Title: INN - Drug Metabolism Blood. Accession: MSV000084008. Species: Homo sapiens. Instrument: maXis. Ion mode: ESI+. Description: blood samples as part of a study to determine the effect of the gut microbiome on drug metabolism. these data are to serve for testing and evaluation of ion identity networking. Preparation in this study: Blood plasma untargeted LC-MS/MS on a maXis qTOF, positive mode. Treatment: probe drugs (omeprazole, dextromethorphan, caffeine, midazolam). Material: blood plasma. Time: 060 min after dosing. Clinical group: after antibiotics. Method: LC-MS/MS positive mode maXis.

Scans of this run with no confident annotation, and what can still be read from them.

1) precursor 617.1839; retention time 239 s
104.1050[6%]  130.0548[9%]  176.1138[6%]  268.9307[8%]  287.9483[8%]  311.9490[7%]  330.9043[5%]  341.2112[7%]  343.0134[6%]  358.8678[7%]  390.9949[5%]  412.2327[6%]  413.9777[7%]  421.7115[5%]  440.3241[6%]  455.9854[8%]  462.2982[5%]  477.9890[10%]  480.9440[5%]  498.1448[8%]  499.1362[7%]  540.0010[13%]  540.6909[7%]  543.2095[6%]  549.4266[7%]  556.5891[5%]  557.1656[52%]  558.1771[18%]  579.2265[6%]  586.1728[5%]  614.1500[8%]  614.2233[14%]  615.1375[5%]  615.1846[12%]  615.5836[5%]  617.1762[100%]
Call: Ion formula probably C28H34NaO14+.

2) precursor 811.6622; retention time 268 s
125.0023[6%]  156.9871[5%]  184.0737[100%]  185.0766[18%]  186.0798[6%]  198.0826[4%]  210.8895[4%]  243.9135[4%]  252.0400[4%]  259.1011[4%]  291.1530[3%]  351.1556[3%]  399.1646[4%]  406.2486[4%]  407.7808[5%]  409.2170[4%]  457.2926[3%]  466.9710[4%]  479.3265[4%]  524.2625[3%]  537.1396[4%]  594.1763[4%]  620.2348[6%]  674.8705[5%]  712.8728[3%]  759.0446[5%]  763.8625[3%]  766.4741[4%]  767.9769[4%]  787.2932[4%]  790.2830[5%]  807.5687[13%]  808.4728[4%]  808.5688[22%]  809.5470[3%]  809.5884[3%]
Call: Likely formula C47H91N2O6P ([M+H]+, ion C47H92N2O6P+). A better scan would help confirm this.

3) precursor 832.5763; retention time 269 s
146.9823[19%] [C4H4O4P+]  160.1080[7%]  173.1282[11%]  184.0743[100%]  186.0915[9%] [C12H12NO+]  240.0887[9%] [C11H14NO5+]  244.0835[8%]  259.0001[8%]  380.7664[7%]  441.2393[7%]  478.3242[11%] [C24H49NO6P+]  501.3282[7%]  504.1312[8%]  507.8328[8%]  526.6255[9%]  563.5969[8%]  621.7794[8%]  640.3527[18%]  645.4811[10%] [C36H70O7P+]  653.6375[9%]  678.8658[7%]  695.2230[10%]  742.9349[7%]  747.0247[6%]  756.1005[7%]  769.4818[10%]  772.4459[10%]  774.6112[9%]  774.9302[21%]  776.8366[7%]  787.9929[9%]  791.9477[8%]  796.4015[13%]  808.4816[7%]  829.5700[16%]  832.5710[13%]
Call: Tentatively the lipid PC 40:7 (C48H82NO8P, [M+H]+). A better scan would help confirm this.

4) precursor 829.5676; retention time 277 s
184.0754[100%]  187.0164[10%]  245.0786[8%]  247.9590[7%]  306.9904[5%]  316.8326[7%]  400.3351[7%]  406.9102[7%]  475.8659[9%]  478.8652[4%]  517.2833[7%] [C21H46N2O10P+]  529.5246[5%]  541.4791[7%]  543.3187[8%]  555.8252[5%]  563.1700[7%]  623.4994[5%]  645.5206[8%]  646.4876[8%]  647.4962[7%]  648.4453[9%]  661.2986[12%]  697.0947[7%]  734.4790[9%] [C41H69NO8P+ (C3H13NO2 lost)]  747.0113[5%]  762.8271[6%]  769.4760[9%]  771.4852[5%] [C40H72N2O10P+ (C4H10 lost)]  772.4869[7%]  774.5894[6%]  778.8619[11%]  779.6159[8%]  825.5466[7%]  826.5007[5%]  826.6498[5%]
Call: Ion formula probably C44H82N2O10P+.

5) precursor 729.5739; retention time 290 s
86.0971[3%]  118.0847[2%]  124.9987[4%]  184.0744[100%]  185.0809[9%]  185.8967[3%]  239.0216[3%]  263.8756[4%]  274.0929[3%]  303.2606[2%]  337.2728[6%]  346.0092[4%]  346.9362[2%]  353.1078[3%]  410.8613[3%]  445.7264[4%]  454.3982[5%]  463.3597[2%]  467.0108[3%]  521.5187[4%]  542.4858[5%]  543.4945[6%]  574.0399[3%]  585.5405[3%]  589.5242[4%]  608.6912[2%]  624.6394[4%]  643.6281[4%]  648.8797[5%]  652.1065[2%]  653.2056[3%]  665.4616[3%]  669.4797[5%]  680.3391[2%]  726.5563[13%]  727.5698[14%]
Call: Tentative formulas, best first: C42H82O7P+ 0.12.

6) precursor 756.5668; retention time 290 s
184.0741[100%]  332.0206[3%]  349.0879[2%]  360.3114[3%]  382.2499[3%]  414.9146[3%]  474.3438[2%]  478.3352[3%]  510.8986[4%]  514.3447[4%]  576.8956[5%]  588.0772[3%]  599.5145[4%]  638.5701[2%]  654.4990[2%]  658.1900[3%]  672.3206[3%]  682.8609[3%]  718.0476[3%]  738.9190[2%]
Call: Tentatively the lipid SM 36:5;O3 (C41H75N2O7P, [M+NH4]+).

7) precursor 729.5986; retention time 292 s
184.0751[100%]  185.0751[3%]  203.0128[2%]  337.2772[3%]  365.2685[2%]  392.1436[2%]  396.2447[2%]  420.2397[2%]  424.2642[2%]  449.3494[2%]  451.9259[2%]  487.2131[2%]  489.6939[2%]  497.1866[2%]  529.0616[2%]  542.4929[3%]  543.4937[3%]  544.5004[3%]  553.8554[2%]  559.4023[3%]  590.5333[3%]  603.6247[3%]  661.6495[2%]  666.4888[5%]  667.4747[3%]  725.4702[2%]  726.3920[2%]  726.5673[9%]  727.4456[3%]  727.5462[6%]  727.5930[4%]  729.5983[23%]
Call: Tentatively the lipid SM 36:2;O2 (C41H81N2O6P, [M+H]+). A better scan would help confirm this.

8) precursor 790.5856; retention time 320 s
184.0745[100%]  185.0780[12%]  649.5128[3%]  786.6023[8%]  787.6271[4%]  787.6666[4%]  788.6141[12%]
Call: Likely formula C46H80NO7P ([M+H]+, ion C46H81NO7P+).

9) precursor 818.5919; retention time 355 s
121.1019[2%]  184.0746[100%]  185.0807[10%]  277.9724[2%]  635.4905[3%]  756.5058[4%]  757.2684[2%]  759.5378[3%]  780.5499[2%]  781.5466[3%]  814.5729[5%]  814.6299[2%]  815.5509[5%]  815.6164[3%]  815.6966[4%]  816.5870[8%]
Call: Probably PC 36:2;O2, C44H84NO10P, as [M+H]+.

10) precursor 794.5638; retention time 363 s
146.9848[2%]  184.0749[100%]  185.0773[9%]  502.3286[2%]  623.4929[4%]  722.4841[2%]  780.5535[7%] [C44H79NO8P+ (CH2 lost)]  781.5544[4%]  791.5988[2%]  792.5905[26%]
Call: Ion formula probably C45H81NO8P+.

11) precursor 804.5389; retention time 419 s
132.9874[6%]  146.9847[40%] [C4H4O4P+]  184.0746[44%]  185.0809[14%]  216.9364[9%] [C2H2O10P+]  239.2299[6%]  311.0262[7%]  364.1075[5%] [C21H19NO3P+]  412.8011[6%]  425.8831[5%]  465.2390[19%]  467.2519[6%]  491.2422[10%] [C23H40O9P+]  499.0689[5%]  502.3315[6%]  521.3997[5%]  523.2039[5%]  526.0300[5%]  601.5201[21%] [C39H69O4+]  602.5278[17%] [C35H73NO4P+]  603.5169[5%]  621.4905[5%]  623.4994[100%]  624.5096[22%]  625.4022[5%]  625.5024[5%]  626.5142[7%]  638.4517[6%]  745.4946[8%] [C40H74O10P+ (C2H5NO lost)]  747.4947[81%]  748.4941[24%]  749.4863[10%]  749.5375[8%] [C40H78O10P+ (C2HNO lost)]  781.5733[7%]  801.6826[10%]  802.7862[5%]
Call: Ion formula probably C42H79NO11P+.

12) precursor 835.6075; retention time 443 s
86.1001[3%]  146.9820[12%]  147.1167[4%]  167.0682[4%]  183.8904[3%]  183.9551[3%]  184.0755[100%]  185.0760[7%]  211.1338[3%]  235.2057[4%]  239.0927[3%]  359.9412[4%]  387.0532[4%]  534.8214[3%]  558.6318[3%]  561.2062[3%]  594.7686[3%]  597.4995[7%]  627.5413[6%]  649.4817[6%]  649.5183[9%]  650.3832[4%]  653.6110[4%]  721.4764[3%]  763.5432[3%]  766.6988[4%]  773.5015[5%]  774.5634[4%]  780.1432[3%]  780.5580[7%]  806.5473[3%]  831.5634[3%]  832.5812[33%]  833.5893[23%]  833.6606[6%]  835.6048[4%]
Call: Tentatively the lipid PC 40:6 (C48H84NO8P, [M+H]+). The selected precursor is its M+1 isotope peak.

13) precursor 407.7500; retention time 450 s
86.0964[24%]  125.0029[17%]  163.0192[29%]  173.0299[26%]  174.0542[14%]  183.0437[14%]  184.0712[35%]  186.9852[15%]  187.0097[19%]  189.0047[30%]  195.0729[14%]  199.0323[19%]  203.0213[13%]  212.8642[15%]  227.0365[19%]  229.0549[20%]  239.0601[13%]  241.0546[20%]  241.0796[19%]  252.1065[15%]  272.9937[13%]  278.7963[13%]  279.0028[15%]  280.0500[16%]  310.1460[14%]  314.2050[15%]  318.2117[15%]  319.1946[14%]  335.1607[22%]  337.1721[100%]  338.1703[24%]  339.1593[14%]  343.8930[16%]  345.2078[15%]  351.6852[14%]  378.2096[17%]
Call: Neutral losses: C4H8 to 351.6852. By mass alone: 86.0964 C5H12N+.
